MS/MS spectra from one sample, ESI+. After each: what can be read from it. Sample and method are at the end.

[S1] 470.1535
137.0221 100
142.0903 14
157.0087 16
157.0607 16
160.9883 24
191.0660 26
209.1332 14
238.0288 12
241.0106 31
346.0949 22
Formula: undetermined. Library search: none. Retention time: 73 s.

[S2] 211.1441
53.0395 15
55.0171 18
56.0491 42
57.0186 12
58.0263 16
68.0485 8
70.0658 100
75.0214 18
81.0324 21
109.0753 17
C11H19N2O2+; most likely C11H18N2O2 as [M+H]+. No structure assigned. Class: Carboxylic acids and derivatives. A better scan would help confirm this. (p = 0.93). Retention time: 73 s.
Assigned peaks: 53.0395 C4H5+; 55.0171 C3H3O+; 56.0491 C3H6N+; 68.0485 C4H6N+; 70.0658 C4H8N+; 81.0324 C5H5O+; 109.0753 C6H9N2+
Structure candidates for C11H18N2O2 [M+H]+, most likely first: Cyclo(proline-leucine), CC(C)CC1NC(=O)C2CCCN2C1=O (47%); something else (53%)

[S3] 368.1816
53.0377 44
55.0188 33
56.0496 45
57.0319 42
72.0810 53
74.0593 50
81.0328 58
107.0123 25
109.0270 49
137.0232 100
C17H26N3O6+; most likely C17H25N3O6 as [M+H]+. No structure assigned. (p = 0.74). Retention time: 62 s.
Assigned peaks: 53.0377 C4H5+; 55.0188 C3H3O+; 56.0496 C3H6N+; 72.0810 C4H10N+; 74.0593 C3H8NO+; 81.0328 C5H5O+; 109.0270 C6H5O2+; 137.0232 C7H5O3+

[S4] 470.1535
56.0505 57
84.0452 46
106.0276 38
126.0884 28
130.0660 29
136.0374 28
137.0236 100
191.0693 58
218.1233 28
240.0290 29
Fragments with one fitting formula: 84.0452 C4H6NO+, 56.0505 C3H6N+. Commonly read as 84.0452 (glutamate or glutamine fragment), though other structures fit. Formula: undetermined. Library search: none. Retention time: 73 s.

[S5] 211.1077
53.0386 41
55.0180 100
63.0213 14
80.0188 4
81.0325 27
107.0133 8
Fragments with one fitting formula: 55.0180 C3H3O+, 53.0386 C4H5+. Formula candidates: C8H20O4P+ 0.21. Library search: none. Retention time: 76 s.

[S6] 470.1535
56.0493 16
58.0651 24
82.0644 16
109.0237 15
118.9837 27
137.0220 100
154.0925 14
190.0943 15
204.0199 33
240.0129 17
Fragments with one fitting formula: 58.0651 C3H8N+, 56.0493 C3H6N+. Formula: undetermined. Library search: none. Retention time: 72 s.

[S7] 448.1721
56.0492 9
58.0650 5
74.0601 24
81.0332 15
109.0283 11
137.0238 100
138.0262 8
Fragments with one fitting formula: 74.0601 C3H8NO+, 56.0492 C3H6N+. Formula: undetermined. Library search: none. Retention time: 76 s.

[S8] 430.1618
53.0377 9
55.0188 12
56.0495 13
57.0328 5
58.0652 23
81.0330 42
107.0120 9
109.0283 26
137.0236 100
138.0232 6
Fragments with one fitting formula: 58.0652 C3H8N+, 57.0328 C3H5O+, 56.0495 C3H6N+, 55.0188 C3H3O+. Formula candidates: C18H28N3O7S+ 0.11. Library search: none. Retention time: 71 s.

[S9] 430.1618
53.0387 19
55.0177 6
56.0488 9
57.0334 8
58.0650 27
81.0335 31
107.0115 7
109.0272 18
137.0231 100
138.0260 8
Fragments with one fitting formula: 58.0650 C3H8N+, 57.0334 C3H5O+, 56.0488 C3H6N+, 55.0177 C3H3O+, 53.0387 C4H5+. Formula candidates: C18H28N3O7S+ 0.11. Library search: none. Retention time: 74 s.

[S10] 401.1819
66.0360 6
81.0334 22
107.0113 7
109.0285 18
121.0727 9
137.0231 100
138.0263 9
Formula candidates: C20H25N4O5+ 0.10. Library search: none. Retention time: 61 s.

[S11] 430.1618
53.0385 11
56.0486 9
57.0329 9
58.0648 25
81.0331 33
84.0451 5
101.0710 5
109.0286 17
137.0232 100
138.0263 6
Fragments with one fitting formula: 58.0648 C3H8N+, 57.0329 C3H5O+, 56.0486 C3H6N+, 53.0385 C4H5+. Formula candidates: C18H28N3O7S+ 0.09. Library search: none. Retention time: 70 s.

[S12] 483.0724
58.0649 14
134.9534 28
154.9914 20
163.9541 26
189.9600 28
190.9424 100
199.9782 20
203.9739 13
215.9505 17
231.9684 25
Likely inorganic or metal-containing ion. A better scan would help confirm this. (p = 0.78). Retention time: 75 s.

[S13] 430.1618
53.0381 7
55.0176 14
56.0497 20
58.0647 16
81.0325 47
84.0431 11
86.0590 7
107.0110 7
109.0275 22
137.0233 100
Fragments with one fitting formula: 86.0590 C4H8NO+, 58.0647 C3H8N+, 56.0497 C3H6N+, 55.0176 C3H3O+. Formula candidates: C18H28N3O7S+ 0.11. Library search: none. Retention time: 73 s.

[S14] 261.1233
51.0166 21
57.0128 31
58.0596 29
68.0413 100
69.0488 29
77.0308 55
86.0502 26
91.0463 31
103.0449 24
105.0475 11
Best ion formula, uncertain: C14H17N2O3+. A better scan would help confirm this. Some main peaks are unassigned, so the spectrum may be mixed. Retention time: 64 s.

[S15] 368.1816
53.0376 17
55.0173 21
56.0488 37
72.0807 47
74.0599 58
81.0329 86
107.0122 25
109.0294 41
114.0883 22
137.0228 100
C17H26N3O6+; most likely C17H25N3O6 as [M+H]+. No structure assigned. (p = 0.75). Retention time: 61 s.
Assigned peaks: 53.0376 C4H5+; 55.0173 C3H3O+; 56.0488 C3H6N+; 72.0807 C4H10N+; 74.0599 C3H8NO+; 81.0329 C5H5O+; 109.0294 C6H5O2+; 137.0228 C7H5O3+

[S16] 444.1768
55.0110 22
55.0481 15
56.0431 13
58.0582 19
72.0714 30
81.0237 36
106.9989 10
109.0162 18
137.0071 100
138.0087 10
Best ion formula, uncertain: C22H26N3O7+. A better scan would help confirm this. Some main peaks are unassigned, so the spectrum may be mixed. Retention time: 69 s.

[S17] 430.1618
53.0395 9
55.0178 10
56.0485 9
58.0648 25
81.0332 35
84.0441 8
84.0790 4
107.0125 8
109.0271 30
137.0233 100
Fragments with one fitting formula: 58.0648 C3H8N+, 56.0485 C3H6N+, 55.0178 C3H3O+, 53.0395 C4H5+. Formula candidates: C18H28N3O7S+ 0.12. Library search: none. Retention time: 77 s.

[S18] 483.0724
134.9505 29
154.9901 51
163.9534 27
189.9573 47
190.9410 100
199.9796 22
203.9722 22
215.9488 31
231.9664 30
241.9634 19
Likely inorganic or metal-containing ion. (p = 0.80). Retention time: 74 s.

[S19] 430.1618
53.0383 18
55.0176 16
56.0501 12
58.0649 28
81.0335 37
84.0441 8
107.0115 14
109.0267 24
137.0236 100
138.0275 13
Fragments with one fitting formula: 58.0649 C3H8N+, 56.0501 C3H6N+, 55.0176 C3H3O+. Formula candidates: C18H28N3O7S+ 0.09. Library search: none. Retention time: 77 s.

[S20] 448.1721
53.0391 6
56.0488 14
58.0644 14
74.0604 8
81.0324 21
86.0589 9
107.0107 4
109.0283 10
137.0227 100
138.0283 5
Fragments with one fitting formula: 86.0589 C4H8NO+, 74.0604 C3H8NO+, 58.0644 C3H8N+, 56.0488 C3H6N+, 53.0391 C4H5+. Formula: undetermined. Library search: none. Retention time: 70 s.

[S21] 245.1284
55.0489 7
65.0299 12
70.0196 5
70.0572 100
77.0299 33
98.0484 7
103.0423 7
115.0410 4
The ion is C14H17N2O2+. A better scan would help confirm this. Some main peaks are unassigned, so the spectrum may be mixed. Retention time: 71 s.

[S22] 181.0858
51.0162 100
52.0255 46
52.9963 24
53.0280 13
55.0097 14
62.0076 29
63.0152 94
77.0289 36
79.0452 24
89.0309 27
Best ion formula, uncertain: C10H13O3+. Some main peaks are unassigned, so the spectrum may be mixed. Retention time: 64 s.

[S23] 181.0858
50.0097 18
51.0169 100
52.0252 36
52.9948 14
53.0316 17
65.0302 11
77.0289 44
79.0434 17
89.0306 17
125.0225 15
Best ion formula, uncertain: C10H13O3+. Some main peaks are unassigned, so the spectrum may be mixed. Retention time: 63 s.

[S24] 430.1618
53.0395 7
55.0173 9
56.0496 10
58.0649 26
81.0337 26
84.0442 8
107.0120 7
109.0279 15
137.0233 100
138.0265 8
Fragments with one fitting formula: 58.0649 C3H8N+, 56.0496 C3H6N+, 55.0173 C3H3O+, 53.0395 C4H5+. Formula candidates: C18H28N3O7S+ 0.09. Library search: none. Retention time: 76 s.

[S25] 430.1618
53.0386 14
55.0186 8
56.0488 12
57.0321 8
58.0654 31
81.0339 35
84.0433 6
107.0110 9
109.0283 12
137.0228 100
Fragments with one fitting formula: 58.0654 C3H8N+, 57.0321 C3H5O+, 56.0488 C3H6N+, 55.0186 C3H3O+, 53.0386 C4H5+. Formula candidates: C26H24NO5+ 0.38. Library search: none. Retention time: 74 s.

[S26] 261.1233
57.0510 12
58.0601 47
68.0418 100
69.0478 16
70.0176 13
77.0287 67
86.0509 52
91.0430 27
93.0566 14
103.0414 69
Best ion formula, uncertain: C14H17N2O3+. A better scan would help confirm this. Some main peaks are unassigned, so the spectrum may be mixed. Retention time: 63 s.

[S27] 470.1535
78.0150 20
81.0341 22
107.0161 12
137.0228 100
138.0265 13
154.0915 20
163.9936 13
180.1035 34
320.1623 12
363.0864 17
Formula: undetermined. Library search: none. Retention time: 67 s.

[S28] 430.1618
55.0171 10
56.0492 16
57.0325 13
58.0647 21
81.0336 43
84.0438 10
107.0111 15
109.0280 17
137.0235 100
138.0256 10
Fragments with one fitting formula: 58.0647 C3H8N+, 57.0325 C3H5O+, 56.0492 C3H6N+, 55.0171 C3H3O+. Formula: undetermined. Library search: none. Retention time: 76 s.

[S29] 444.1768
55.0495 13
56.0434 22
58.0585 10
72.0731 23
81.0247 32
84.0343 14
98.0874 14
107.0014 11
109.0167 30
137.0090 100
Best ion formula, uncertain: C22H26N3O7+. A better scan would help confirm this. (p = 0.67). Retention time: 68 s.
Assigned peaks: 137.0090 C3H5O6+
Structure candidates for C22H25N3O7 [M+H]+, most likely first: Photobactin, CC1OC(c2cccc(O)c2O)=NC1C(=O)NCCCCNC(=O)c1cccc(O)c1O (33%); something else (67%)

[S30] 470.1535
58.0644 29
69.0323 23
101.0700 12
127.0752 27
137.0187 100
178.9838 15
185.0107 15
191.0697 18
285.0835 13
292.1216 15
Fragments with one fitting formula: 101.0700 C4H9N2O+, 58.0644 C3H8N+. Formula: undetermined. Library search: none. Retention time: 67 s.

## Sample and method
Species: Antarctic bacteria
MS platform: Agilent QTOF
Sample metadata: medium: CGA; treatment: lipopolysaccharide (LPS)
Study: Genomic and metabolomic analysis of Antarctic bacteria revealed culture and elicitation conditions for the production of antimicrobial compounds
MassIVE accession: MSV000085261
